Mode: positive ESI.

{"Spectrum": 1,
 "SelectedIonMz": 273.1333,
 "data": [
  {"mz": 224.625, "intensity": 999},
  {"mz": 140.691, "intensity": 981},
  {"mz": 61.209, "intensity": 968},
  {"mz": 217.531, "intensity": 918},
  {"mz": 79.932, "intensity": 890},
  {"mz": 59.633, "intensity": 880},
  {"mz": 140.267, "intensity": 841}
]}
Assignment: Best ion formula, uncertain: C13H21O6+. This ion alone may not settle the call. Much of the strong signal is not assigned to this ion. RT = 6.7 min Collision energy 30.

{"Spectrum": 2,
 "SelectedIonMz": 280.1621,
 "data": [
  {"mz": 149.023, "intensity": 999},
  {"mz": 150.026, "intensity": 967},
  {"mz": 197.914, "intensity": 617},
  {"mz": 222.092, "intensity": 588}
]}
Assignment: The ion is C16H23O4+. What was isolated is the M+1 isotope of that ion. RT = 6.7 min Collision energy 30.

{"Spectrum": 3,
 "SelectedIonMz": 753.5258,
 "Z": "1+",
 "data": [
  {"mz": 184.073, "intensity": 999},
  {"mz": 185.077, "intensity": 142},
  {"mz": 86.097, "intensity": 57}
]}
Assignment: A weak lead: PC 34:5, C42H74NO8P, [M+H]+. What was isolated is the M+1 isotope of that ion. (p = 0.67). RT = 6.7 min Collision energy 30.

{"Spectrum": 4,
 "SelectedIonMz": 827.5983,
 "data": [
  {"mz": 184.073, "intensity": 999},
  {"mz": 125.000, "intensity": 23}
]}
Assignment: Probably PC 38:4;O, C46H84NO9P, as [M+H]+. What was isolated is the M+1 isotope of that ion. (p = 0.73) The spectrum may be mixed. RT = 7.2 min Collision energy 30.

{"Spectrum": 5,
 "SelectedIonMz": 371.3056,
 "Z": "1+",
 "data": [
  {"mz": 133.076, "intensity": 999, "ion": "C8H9N2+"},
  {"mz": 129.054, "intensity": 184},
  {"mz": 106.325, "intensity": 102},
  {"mz": 62.423, "intensity": 99},
  {"mz": 135.710, "intensity": 93},
  {"mz": 55.813, "intensity": 91},
  {"mz": 57.343, "intensity": 91},
  {"mz": 55.106, "intensity": 87},
  {"mz": 71.459, "intensity": 84}
]}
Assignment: Ion C24H39N2O+, likely [M+H]+ of C24H38N2O; structure open. (p = 0.91). RT = 7.5 min Collision energy 30.

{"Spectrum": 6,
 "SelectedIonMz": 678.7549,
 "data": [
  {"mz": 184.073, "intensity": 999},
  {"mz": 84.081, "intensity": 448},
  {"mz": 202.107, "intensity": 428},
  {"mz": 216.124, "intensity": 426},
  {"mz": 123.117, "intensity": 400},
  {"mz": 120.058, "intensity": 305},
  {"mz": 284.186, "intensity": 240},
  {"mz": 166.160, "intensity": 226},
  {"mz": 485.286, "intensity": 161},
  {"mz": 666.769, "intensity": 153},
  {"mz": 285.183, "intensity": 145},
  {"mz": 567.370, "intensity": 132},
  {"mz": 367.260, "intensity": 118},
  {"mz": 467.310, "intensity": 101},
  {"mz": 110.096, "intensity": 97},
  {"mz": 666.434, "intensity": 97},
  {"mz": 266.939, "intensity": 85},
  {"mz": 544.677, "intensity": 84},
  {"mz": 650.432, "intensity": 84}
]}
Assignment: Small ions: 123.117 C9H15+, 110.096 C7H12N+, 84.081 C5H10N+. Formula: undetermined. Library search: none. The spectrum may be mixed. RT = 7.8 min Collision energy 30.

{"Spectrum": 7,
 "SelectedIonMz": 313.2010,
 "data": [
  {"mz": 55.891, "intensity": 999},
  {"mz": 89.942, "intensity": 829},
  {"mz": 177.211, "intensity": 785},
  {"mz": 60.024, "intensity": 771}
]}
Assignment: Best ion formula, uncertain: C17H29O5+. This ion alone may not settle the call. Much of the strong signal is not assigned to this ion. The spectrum may be mixed. RT = 8.6 min Collision energy 30.

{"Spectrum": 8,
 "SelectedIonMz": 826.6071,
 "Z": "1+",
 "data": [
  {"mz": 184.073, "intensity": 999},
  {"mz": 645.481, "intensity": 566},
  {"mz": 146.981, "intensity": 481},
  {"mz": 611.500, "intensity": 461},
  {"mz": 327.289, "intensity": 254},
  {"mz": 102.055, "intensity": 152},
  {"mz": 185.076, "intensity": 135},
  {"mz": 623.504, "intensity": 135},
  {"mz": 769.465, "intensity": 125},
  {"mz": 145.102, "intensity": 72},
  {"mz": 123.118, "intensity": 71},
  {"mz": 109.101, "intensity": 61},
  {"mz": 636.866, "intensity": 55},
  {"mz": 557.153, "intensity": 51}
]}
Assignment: Small ions: 109.101 C8H13+, 102.055 C4H8NO2+. Formula: undetermined. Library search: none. RT = 8.7 min Collision energy 30.

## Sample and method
Organism: Caenorhabditis elegans
Mass spectrometer: Thermo Orbitrap ID-X Tribrid
Study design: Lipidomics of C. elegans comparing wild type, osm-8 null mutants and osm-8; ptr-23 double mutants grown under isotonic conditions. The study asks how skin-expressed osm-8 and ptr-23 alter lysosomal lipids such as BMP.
Time: day 1 adult
Medium: NGM plates with OP50, 51 mM NaCl
Material: whole worms (day 1 adults)
Genotype: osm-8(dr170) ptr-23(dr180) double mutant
Method: positive mode lipidomics, C18
Dataset: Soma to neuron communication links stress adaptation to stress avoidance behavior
